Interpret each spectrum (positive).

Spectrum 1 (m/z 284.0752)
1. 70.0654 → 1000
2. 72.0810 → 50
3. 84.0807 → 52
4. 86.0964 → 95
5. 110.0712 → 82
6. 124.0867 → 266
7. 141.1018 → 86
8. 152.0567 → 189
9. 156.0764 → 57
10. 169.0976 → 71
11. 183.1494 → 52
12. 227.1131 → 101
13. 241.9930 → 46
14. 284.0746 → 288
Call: Likely formula C11H11N5O3 ([M+Na]+, ion C11H11N5NaO3+). Another ion of the same compound would help confirm this. Retention 28 s.
Assigned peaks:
- 284.0746 = C11H11N5NaO3+ precursor
- 152.0567 = C5H6N5O+
- 110.0712 = C5H8N3+
- 70.0654 = C4H8N+

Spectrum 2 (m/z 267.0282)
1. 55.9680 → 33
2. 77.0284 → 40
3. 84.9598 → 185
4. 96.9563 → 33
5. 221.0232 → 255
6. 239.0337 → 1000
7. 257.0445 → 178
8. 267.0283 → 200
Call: Neutral losses: CO to 239.0337, CH2O2 to 221.0232. Formula candidates: C7H11N2O7S+ 0.40. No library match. Retention 41 s.

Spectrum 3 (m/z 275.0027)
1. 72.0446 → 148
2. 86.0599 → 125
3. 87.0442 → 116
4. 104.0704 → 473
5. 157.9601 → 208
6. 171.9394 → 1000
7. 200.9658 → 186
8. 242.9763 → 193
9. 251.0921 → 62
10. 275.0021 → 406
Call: Tentatively methyl 3-[(4-bromo-1H-pyrrole-2-carbonyl)amino]propanoate, COC(=O)CCNC(=O)c1cc(Br)c[nH]1 (C9H11BrN2O3, [M+H]+). Retention 104 s.
Assigned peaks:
- 275.0021 = C9H12BrN2O3+ precursor
- 242.9763 = C8H8BrN2O2+
- 200.9658 = C6H6BrN2O+
- 171.9394 = C5H3BrNO+
- 157.9601 = C5H5BrN+
- 104.0704 = C4H10NO2+
- 87.0442 = C4H7O2+
- 86.0599 = C4H8NO+
- 72.0446 = C3H6NO+
Possible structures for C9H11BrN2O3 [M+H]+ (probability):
- methyl 3-[(4-bromo-1H-pyrrole-2-carbonyl)amino]propanoate, COC(=O)CCNC(=O)c1cc(Br)c[nH]1: 70%
- not listed: 30%

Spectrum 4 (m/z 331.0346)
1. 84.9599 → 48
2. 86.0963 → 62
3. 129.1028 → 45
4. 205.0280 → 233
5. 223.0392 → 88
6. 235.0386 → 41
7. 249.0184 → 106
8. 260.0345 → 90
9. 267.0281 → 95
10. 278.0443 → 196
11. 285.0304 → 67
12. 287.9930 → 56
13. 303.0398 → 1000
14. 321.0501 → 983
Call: Neutral losses: CO to 303.0398. Low-mass fragments fit 86.0963 C5H12N+. Formula: undetermined. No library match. Retention 123 s.

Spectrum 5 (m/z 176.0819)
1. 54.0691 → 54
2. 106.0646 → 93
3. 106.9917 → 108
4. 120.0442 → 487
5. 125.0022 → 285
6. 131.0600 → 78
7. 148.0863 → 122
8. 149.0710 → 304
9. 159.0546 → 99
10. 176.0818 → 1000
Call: Likely formula C9H9N3O ([M+H]+, ion C9H10N3O+). Retention 124 s.
Assigned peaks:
- 176.0818 = C9H10N3O+ precursor
- 159.0546 = C9H7N2O+
- 149.0710 = C8H9N2O+
- 148.0863 = C8H10N3+
- 131.0600 = C8H7N2+
- 120.0442 = C7H6NO+
- 106.0646 = C7H8N+

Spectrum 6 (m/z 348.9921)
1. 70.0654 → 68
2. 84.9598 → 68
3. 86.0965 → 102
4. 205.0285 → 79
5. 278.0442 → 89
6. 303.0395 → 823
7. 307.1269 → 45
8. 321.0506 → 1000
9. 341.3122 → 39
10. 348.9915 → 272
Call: Low-mass fragments fit 86.0965 C5H12N+, 70.0654 C4H8N+. Formula: undetermined. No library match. Retention 125 s.

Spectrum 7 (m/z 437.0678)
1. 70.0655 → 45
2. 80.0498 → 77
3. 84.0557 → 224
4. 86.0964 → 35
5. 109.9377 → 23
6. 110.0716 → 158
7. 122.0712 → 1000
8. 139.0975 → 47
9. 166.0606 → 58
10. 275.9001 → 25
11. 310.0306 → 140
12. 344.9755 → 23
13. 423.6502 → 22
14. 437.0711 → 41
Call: Low-mass fragments fit 166.0606 C7H8N3O2+, 122.0712 C6H8N3+, 110.0716 C5H8N3+, 84.0557 C3H6N3+, 80.0498 C5H6N+. Often a marker: 110.0716 (histidine immonium); isomers are possible. Formula: undetermined. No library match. Retention 126 s.

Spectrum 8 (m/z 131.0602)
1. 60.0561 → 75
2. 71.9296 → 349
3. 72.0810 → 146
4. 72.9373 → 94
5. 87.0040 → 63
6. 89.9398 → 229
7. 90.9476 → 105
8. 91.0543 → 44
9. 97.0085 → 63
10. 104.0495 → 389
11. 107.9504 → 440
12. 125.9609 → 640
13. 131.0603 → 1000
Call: Ion formula C8H7N2+; adduct and structure open. May be an in-source fragment. Some main peaks are unassigned, so the spectrum may be mixed. Retention 127 s.

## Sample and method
Source given for the study: environmental samples
MS platform: Q Exactive
Preparation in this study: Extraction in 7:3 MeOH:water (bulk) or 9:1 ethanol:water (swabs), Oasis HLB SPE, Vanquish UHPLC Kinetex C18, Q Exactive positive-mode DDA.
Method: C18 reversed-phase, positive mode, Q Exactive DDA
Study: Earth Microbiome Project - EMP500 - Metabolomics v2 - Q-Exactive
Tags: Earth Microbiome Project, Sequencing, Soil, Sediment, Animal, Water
